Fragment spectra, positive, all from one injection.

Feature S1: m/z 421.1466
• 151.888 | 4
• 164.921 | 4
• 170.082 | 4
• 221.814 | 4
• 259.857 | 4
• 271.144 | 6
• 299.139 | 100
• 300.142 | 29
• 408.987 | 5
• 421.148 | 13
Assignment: Best ion formula, uncertain: C19H26NaO9+. This scan alone may not settle the call. Much of the strong signal is not assigned to this ion. tR 172 s.

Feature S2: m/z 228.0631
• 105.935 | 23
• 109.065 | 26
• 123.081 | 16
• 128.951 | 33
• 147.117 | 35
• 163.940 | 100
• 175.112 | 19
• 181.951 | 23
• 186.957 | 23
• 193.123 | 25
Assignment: Best ion formula, uncertain: C11H11NNaO3+. This ion alone may not settle the call. Much of the strong signal is not assigned to this ion. tR 178 s.

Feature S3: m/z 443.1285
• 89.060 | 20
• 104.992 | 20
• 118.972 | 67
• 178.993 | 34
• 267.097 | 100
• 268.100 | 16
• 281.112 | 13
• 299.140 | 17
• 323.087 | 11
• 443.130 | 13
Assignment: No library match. No formula scored well. Precursor loses C6H8O6 to 267.097. By mass alone: 89.060 C4H9O2+. tR 180 s.

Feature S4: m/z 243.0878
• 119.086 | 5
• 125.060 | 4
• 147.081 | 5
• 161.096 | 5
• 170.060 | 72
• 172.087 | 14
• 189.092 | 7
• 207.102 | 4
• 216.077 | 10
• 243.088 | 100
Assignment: [M+H]+ of C12H10N4O2; best candidate, uncertain: lumichrome, Cc1cc2nc3[nH]c(=O)[nH]c(=O)c3nc2cc1C. Likely class: Pteridines and derivatives. Estimated probability 0.61. tR 180 s.
Peaks:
  119.086 C9H11+ (C3N4O2 lost)
  147.081 C10H11O+ (C2N4O lost)
  170.060 C11H8NO+ (CH3N3O lost)
  172.087 C10H10N3+ (C2HNO2 lost)
  216.077 C11H10N3O2+ (HCN lost)
  243.088 C12H11N4O2+ (precursor)
Possible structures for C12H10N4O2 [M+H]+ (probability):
  lumichrome, Cc1cc2nc3[nH]c(=O)[nH]c(=O)c3nc2cc1C (0.61)
  8,9-dimethyl-1H-pyrimido[5,4-c]cinnoline-2,4-dione, Cc1cc2nnc3c(=O)[nH]c(=O)[nH]c3c2cc1C (0.06)
  6,9-dimethyl-1H-benzo[g]pteridine-2,4-dione, Cc1ccc(C)c2nc3c(=O)[nH]c(=O)[nH]c3nc12 (0.03)
  not listed (0.30)

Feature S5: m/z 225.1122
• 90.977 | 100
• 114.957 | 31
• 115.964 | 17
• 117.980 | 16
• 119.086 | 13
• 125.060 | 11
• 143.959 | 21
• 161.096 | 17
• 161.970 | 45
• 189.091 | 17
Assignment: Best ion formula, uncertain: C12H17O4+. Much of the strong signal is not assigned to this ion. tR 180 s.

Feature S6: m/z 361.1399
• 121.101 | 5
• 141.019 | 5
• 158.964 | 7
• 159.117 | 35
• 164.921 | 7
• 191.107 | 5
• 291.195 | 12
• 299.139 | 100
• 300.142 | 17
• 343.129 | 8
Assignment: Best ion formula, uncertain: C18H21N2O6+. This scan alone may not settle the call. Estimated probability 0.79. tR 183 s.
Peaks:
  121.101 C9H13+
  141.019 C6H5O4+
  159.117 C12H15+
  191.107 C12H15O2+ (C6H6N2O4 lost)
  299.139 C17H19N2O3+ (CH2O3 lost)
  343.129 C18H19N2O5+ (H2O lost)

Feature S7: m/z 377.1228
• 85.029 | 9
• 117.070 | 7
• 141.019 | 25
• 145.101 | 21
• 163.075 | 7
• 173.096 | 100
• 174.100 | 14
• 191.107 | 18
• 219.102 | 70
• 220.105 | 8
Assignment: Best ion formula, uncertain: C19H21O8+. Estimated probability 0.80. tR 186 s.
Peaks:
  85.029 C4H5O2+
  117.070 C9H9+
  141.019 C6H5O4+
  145.101 C11H13+
  163.075 C10H11O2+
  173.096 C12H13O+
  191.107 C12H15O2+ (C7H6O6 lost)
  219.102 C13H15O3+ (C6H6O5 lost)

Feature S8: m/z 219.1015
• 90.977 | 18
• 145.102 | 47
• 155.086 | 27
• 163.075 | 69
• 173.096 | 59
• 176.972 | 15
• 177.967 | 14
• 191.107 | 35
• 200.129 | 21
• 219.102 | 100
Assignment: Composition C13H15O3+; not identified further. Estimated probability 1.00. tR 186 s.
Peaks:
  145.102 C11H13+ (C2H2O3 lost)
  155.086 C12H11+ (CH2O2 + H2O lost)
  163.075 C10H11O2+ (C3H4O lost)
  173.096 C12H13O+ (CH2O2 lost)
  191.107 C12H15O2+ (CO lost)
  219.102 C13H15O3+ (precursor)
Possible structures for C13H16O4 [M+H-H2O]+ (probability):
  Ibuprofen carboxy acid, CC(Cc1ccc(C(C)C(=O)O)cc1)C(=O)O (0.30)
  not listed (0.70)

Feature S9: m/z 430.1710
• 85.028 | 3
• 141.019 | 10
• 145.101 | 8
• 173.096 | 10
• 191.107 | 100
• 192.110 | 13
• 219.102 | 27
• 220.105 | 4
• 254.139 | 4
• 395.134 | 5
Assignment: Tentatively CC(Cc1ccc(C(C)C(=O)OC2OC(C(=O)O)C(O)C(O)C2O)cc1)C(=O)O or a related isomer (C19H24O10, [M+NH4]+). Estimated probability 0.50. tR 188 s.
Peaks:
  141.019 C6H5O4+
  145.101 C11H13+
  173.096 C12H13O+
  191.107 C12H15O2+
  219.102 C13H15O3+
  395.134 C19H23O9+ (H2O + NH3 lost)
Possible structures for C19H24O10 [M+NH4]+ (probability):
  CC(Cc1ccc(C(C)C(=O)OC2OC(C(=O)O)C(O)C(O)C2O)cc1)C(=O)O (0.17)
  not listed (0.83)

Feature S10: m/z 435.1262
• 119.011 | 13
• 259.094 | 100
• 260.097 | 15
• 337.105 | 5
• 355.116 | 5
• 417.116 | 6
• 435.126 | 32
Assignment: Likely formula C19H24O10 ([M+Na]+, ion C19H24NaO10+). Estimated probability 0.75. tR 188 s.
Peaks:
  119.011 C5H4NaO2+
  259.094 C13H16NaO4+ (C6H8O6 lost)
  355.116 C18H20NaO6+ (CH4O4 lost)
  417.116 C19H22NaO9+ (H2O lost)
  435.126 C19H24NaO10+ (precursor)

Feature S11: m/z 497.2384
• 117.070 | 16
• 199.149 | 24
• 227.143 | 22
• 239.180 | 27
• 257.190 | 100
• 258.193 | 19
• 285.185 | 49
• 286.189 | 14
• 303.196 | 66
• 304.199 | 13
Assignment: Likely formula C25H36O10 ([M+H]+, ion C25H37O10+). Estimated probability 0.88. tR 197 s.
Peaks:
  117.070 C9H9+
  199.149 C15H19+
  227.143 C16H19O+
  239.180 C18H23+
  257.190 C18H25O+
  285.185 C19H25O2+
  303.196 C19H27O3+ (C6H10O7 lost)

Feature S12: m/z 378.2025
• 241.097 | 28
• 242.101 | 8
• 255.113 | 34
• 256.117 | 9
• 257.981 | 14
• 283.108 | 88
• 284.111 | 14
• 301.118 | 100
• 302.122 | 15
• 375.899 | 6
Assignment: Best ion formula, uncertain: C19H28N3O5+. Estimated probability 0.51. tR 198 s.
Peaks:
  283.108 C16H15N2O3+ (C3H13NO2 lost)
  301.118 C16H17N2O4+ (C3H11NO lost)

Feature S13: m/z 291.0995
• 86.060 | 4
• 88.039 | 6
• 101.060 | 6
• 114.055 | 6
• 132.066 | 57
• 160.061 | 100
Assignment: Composition C14H20KO4+; not identified further. This ion alone may not settle the call. Much of the strong signal is not assigned to this ion. tR 199 s.

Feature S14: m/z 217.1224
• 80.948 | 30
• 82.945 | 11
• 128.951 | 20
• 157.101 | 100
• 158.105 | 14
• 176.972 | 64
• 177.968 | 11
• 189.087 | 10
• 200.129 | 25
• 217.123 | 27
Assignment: Composition C14H17O2+; not identified further. Much of the strong signal is not assigned to this ion. tR 199 s.

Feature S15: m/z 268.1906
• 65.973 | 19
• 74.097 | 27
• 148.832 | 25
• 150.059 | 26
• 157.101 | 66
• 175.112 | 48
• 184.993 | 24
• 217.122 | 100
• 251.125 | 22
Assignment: Best ion formula, uncertain: C15H26NO3+. tR 201 s.

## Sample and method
Sample origin: Homo sapiens
MS platform: Q Exactive
Study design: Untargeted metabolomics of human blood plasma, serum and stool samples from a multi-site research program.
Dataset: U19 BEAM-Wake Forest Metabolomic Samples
